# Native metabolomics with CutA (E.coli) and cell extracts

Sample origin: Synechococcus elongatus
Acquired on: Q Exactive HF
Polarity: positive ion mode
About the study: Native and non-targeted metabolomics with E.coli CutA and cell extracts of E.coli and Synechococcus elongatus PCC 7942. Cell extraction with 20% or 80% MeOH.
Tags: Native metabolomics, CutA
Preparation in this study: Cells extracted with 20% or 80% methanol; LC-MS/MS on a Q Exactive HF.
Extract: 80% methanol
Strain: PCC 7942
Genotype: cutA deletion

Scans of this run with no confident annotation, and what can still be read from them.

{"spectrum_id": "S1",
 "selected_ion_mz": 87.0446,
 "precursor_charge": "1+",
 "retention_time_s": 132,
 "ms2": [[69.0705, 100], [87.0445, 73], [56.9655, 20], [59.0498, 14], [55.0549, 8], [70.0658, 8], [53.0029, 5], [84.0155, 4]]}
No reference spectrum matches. No confident formula. Mass differences fit CO to 59.0498.

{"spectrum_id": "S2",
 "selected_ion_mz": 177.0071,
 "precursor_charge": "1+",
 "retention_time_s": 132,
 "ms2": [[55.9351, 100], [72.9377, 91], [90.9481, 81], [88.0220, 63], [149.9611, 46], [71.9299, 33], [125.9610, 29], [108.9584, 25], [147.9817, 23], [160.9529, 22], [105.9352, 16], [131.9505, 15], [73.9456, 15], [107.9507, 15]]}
Reads as inorganic or metal-containing ion.

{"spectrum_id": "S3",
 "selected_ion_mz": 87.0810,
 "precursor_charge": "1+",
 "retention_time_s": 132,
 "ms2": [[69.0705, 100, "C5H9+"], [87.0808, 17, "C5H11O+ precursor"], [59.0498, 12, "C3H7O+"], [56.9655, 11], [70.0657, 10], [55.0548, 7, "C4H7+"], [53.0029, 6], [67.0548, 4], [69.0342, 2]]}
Likely formula C5H10O ([M+H]+, ion C5H11O+).
Chance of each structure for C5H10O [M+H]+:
Pentanal, CCCCC=O 0.28
Cyclopentanol, OC1CCCC1 0.06
1-Penten-3-ol, C=CC(O)CC 0.05
Tetrahydropyran, C1CCOCC1 0.05
something else 0.56

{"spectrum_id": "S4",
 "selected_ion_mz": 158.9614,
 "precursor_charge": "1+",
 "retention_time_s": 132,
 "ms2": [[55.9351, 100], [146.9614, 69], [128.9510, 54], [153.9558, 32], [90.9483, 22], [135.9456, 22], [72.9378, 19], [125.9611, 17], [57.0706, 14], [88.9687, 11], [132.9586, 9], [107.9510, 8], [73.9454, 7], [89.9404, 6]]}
Reads as inorganic or metal-containing ion.

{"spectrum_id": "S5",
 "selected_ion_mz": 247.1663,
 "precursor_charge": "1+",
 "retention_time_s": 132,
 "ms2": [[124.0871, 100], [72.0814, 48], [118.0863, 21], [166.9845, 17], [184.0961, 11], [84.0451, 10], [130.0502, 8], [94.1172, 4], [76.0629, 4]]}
The ion at 124.0871 would be the monomer if this is a proton-bound dimer. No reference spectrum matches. Candidate ion formulas, none certain: C12H19N6+ (43% of fragment height). Low-mass fragments fit 130.0502 C5H8NO3+, 124.0871 C6H10N3+, 118.0863 C5H12NO2+, 84.0451 C4H6NO+, 72.0814 C4H10N+.

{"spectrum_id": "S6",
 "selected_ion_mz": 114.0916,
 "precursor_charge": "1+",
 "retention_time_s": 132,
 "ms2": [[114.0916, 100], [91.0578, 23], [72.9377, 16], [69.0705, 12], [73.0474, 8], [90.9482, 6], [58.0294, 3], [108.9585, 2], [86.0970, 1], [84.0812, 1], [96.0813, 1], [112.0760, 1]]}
Likely formula C6H11NO ([M+H]+, ion C6H12NO+).

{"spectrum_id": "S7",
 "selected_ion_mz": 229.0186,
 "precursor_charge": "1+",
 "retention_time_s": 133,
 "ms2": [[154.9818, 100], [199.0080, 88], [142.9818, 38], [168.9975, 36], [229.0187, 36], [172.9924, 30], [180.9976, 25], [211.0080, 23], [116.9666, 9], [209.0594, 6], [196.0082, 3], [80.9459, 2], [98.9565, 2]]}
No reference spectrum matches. No confident formula. Mass differences fit H2O to 211.0080, CH2O to 199.0080, C2H4O2 to 168.9975.

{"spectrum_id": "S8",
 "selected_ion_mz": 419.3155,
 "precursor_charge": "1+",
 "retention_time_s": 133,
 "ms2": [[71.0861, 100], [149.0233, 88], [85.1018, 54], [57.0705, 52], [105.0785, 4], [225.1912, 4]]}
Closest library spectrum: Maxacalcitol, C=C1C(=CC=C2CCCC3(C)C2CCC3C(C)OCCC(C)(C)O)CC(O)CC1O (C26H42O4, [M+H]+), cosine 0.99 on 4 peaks; too weak to name it. Candidate ion formulas, none certain: C26H43O4+ (70% of fragment height). If right, neutral C26H42O4, [M+H]+. Under C26H43O4+: fragment formulas: 149.0233 C8H5O3+, 85.1018 C6H13+, 71.0861 C5H11+, 57.0705 C4H9+.

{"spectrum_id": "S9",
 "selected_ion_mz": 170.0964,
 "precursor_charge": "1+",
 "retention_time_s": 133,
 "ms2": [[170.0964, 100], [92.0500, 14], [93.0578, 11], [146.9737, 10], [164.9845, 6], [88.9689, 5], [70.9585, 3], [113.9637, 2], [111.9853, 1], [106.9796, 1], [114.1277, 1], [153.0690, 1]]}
Composition C12H12N+; not identified further.

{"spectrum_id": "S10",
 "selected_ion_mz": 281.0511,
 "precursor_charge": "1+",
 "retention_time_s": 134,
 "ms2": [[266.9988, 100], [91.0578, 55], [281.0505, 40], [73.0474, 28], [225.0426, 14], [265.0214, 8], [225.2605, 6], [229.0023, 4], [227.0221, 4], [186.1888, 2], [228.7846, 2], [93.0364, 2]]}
Reads as siloxane background ion.

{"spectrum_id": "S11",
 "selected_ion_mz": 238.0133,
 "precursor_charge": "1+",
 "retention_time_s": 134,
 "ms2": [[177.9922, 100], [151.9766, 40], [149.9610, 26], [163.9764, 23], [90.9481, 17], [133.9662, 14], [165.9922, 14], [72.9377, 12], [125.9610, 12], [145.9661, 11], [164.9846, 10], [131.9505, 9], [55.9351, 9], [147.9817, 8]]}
Reads as inorganic or metal-containing ion.

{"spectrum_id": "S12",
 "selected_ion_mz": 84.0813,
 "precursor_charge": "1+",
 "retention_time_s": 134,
 "ms2": [[84.0813, 100, "C5H10N+ precursor"], [56.0502, 15, "C3H6N+"], [55.0549, 9, "C4H7+"], [53.0029, 8]]}
Ion formula probably C5H10N+.
Chance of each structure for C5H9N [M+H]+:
2-methyl-1-azabicyclo[1.1.1]pentane, CC1C2CN1C2 0.10
1,2,3,6-Tetrahydropyridine, C1=CCNCC1 0.07
2-Methylbutyronitrile, CCC(C)C#N 0.05
something else 0.78

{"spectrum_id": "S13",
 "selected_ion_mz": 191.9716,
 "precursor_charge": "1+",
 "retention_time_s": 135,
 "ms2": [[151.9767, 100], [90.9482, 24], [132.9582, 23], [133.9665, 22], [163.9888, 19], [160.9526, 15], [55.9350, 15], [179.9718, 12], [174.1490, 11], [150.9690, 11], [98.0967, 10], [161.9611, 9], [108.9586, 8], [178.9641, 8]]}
Reads as inorganic or metal-containing ion.

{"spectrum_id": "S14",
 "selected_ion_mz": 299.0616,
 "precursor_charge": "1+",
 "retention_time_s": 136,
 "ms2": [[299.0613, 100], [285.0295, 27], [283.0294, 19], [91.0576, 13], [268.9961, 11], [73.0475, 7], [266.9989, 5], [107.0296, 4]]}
Reads as metal adduct ion.

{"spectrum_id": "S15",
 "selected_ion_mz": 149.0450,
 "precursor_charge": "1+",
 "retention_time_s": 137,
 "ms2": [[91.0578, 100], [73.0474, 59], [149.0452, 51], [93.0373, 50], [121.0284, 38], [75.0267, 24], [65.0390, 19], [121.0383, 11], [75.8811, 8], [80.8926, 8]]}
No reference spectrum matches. No confident formula.

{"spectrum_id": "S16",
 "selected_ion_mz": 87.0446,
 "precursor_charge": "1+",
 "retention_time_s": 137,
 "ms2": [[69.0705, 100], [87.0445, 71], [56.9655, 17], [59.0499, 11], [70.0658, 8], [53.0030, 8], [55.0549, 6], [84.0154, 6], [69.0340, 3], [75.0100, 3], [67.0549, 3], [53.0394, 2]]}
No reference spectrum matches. No confident formula. Mass differences fit CO to 59.0499.

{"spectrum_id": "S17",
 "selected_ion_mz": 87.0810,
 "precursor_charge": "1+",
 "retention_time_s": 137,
 "ms2": [[69.0705, 100, "C5H9+"], [87.0810, 17, "C5H11O+ precursor"], [59.0497, 13, "C3H7O+"], [56.9654, 12], [55.0550, 7, "C4H7+"], [70.0657, 7], [53.0029, 6], [67.0547, 3], [69.0340, 3], [84.0156, 2]]}
Likely formula C5H10O ([M+H]+, ion C5H11O+).
Chance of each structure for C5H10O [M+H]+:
Pentanal, CCCCC=O 0.28
Cyclopentanol, OC1CCCC1 0.06
1-Penten-3-ol, C=CC(O)CC 0.05
Tetrahydropyran, C1CCOCC1 0.05
something else 0.56

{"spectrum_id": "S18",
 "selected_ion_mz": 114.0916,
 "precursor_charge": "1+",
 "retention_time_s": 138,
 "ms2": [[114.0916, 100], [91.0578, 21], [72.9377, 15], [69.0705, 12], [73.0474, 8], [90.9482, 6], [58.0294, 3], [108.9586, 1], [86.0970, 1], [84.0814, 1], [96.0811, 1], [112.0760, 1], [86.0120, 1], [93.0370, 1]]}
Likely formula C6H11NO ([M+H]+, ion C6H12NO+).

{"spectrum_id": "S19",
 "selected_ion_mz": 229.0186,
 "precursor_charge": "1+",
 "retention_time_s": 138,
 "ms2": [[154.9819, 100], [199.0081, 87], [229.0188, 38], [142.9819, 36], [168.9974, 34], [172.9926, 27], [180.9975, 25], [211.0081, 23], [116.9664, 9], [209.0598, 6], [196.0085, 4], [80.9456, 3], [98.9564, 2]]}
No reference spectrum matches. No confident formula. Mass differences fit H2O to 211.0081, CH2O to 199.0081, C2H4O2 to 168.9974.

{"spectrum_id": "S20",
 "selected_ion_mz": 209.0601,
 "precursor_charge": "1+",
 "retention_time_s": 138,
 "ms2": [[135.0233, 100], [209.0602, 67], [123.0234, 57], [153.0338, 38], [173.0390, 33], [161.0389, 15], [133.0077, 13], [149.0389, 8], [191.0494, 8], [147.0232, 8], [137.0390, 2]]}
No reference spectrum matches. Candidate ion formulas, none certain: C14H9O2+ (80% of fragment height). Mass differences fit 2 H2O to 173.0390.

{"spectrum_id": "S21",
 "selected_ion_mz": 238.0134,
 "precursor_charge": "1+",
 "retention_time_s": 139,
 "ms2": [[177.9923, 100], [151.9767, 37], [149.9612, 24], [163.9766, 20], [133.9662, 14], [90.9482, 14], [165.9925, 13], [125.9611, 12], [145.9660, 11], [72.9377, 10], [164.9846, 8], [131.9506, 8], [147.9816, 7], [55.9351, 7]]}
Reads as inorganic or metal-containing ion.

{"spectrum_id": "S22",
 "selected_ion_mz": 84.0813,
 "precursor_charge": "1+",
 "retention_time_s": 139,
 "ms2": [[84.0814, 100, "C5H10N+ precursor"], [56.0502, 13, "C3H6N+"], [55.0551, 10, "C4H7+"], [53.0030, 7]]}
Ion formula probably C5H10N+.
Chance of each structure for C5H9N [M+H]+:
2-methyl-1-azabicyclo[1.1.1]pentane, CC1C2CN1C2 0.10
1,2,3,6-Tetrahydropyridine, C1=CCNCC1 0.07
2-Methylbutyronitrile, CCC(C)C#N 0.05
something else 0.78

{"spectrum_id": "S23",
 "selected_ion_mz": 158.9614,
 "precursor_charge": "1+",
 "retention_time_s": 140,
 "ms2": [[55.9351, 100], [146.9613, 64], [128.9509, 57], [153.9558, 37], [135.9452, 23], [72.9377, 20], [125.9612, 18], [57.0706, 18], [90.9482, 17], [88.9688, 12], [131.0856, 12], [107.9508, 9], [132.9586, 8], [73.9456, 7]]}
Reads as inorganic or metal-containing ion.

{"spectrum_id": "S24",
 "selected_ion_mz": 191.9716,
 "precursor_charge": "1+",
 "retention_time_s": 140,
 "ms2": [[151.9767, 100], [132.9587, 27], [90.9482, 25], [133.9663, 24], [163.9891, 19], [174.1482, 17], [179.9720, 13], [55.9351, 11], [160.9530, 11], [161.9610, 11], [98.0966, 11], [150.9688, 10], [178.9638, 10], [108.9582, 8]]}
Reads as inorganic or metal-containing ion.

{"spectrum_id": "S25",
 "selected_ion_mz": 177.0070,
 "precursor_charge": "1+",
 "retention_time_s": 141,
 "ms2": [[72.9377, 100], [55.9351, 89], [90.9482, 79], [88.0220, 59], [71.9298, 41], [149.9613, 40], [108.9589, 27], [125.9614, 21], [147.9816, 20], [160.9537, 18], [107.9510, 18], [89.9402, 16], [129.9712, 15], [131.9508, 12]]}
Reads as inorganic or metal-containing ion.

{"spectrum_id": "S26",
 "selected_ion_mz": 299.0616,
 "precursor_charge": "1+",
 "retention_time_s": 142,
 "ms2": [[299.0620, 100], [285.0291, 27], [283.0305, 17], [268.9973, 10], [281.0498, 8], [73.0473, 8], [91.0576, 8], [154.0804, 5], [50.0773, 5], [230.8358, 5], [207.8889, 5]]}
Reads as metal adduct ion.

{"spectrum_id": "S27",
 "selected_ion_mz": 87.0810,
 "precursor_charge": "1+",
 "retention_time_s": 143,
 "ms2": [[69.0705, 100, "C5H9+"], [87.0809, 18, "C5H11O+ precursor"], [59.0498, 15, "C3H7O+"], [56.9654, 13], [70.0657, 7], [55.0549, 6, "C4H7+"], [53.0029, 5]]}
Likely formula C5H10O ([M+H]+, ion C5H11O+).
Chance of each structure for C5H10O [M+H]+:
Pentanal, CCCCC=O 0.28
Cyclopentanol, OC1CCCC1 0.06
1-Penten-3-ol, C=CC(O)CC 0.05
Tetrahydropyran, C1CCOCC1 0.05
something else 0.56

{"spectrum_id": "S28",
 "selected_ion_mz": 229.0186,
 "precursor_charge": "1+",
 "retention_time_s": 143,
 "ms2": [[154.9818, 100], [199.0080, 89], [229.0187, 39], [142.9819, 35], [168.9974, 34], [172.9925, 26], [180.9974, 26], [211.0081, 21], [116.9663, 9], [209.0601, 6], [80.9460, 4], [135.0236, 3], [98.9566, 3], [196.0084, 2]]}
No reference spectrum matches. No confident formula. Mass differences fit H2O to 211.0081, CH2O to 199.0080, C2H4O2 to 168.9974.

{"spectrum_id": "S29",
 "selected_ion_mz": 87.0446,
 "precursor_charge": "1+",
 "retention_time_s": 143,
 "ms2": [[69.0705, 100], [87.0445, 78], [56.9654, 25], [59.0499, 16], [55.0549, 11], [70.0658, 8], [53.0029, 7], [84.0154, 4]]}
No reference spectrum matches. No confident formula. Mass differences fit CO to 59.0499.
